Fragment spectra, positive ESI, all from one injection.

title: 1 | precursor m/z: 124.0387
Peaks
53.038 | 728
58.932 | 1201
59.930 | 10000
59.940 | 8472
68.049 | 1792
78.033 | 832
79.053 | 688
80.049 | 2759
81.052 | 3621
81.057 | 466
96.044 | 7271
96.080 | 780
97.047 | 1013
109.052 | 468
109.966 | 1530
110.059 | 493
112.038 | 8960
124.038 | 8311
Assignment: Likely formula C6H5NO2 ([M+H]+, ion C6H6NO2+). Retention time: 11.7 min.

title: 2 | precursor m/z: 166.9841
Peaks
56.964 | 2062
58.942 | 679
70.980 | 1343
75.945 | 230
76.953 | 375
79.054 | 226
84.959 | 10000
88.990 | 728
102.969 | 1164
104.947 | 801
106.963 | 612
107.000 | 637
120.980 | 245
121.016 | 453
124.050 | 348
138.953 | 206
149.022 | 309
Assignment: Likely inorganic or metal-containing ion. Estimated probability 0.80. Retention time: 11.7 min.

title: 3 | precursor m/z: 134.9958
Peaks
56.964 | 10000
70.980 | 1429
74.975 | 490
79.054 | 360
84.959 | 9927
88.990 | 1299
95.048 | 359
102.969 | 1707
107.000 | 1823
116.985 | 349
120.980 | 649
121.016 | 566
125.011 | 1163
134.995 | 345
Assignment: Reads as calcium adduct ion (CaC2H7O4+). Estimated probability 0.78. Retention time: 11.7 min.

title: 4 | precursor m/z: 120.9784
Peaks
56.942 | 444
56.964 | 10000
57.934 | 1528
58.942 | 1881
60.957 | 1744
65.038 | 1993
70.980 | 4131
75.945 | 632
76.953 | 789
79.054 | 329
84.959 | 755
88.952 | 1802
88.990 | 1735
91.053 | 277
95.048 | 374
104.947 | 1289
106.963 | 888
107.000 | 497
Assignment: Likely inorganic or metal-containing ion. Estimated probability 0.80. Retention time: 11.7 min.

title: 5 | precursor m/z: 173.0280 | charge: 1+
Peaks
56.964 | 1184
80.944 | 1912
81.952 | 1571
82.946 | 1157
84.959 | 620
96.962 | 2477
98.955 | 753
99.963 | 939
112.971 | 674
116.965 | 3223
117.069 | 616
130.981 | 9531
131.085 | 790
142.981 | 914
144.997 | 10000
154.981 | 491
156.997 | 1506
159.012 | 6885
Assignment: Likely inorganic or metal-containing ion. This scan alone may not settle the call. Estimated probability 0.78. Retention time: 11.7 min.

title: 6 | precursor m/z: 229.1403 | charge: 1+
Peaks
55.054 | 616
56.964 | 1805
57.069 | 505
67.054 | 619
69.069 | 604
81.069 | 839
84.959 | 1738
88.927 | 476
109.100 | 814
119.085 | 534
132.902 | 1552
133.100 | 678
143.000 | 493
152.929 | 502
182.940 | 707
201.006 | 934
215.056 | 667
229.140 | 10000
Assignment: Low-mass fragments fit 109.100 C8H13+, 57.069 C4H9+. Retention time: 11.7 min.

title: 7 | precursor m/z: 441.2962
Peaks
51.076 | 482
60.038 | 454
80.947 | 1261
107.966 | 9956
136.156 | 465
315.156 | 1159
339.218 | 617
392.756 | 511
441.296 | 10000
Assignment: Best ion formula, uncertain: C26H42NaO4+. Some main peaks are unassigned, so the spectrum may be mixed. Retention time: 11.7 min.

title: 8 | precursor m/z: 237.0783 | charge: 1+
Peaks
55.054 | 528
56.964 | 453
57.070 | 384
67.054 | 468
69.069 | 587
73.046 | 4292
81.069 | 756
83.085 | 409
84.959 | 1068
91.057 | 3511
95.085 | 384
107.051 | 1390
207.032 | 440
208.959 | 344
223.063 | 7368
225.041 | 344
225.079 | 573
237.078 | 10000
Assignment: Likely siloxane background ion. Estimated probability 0.95. Retention time: 11.7 min.

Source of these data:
Acquired on: Orbitrap Fusion Lumos
Study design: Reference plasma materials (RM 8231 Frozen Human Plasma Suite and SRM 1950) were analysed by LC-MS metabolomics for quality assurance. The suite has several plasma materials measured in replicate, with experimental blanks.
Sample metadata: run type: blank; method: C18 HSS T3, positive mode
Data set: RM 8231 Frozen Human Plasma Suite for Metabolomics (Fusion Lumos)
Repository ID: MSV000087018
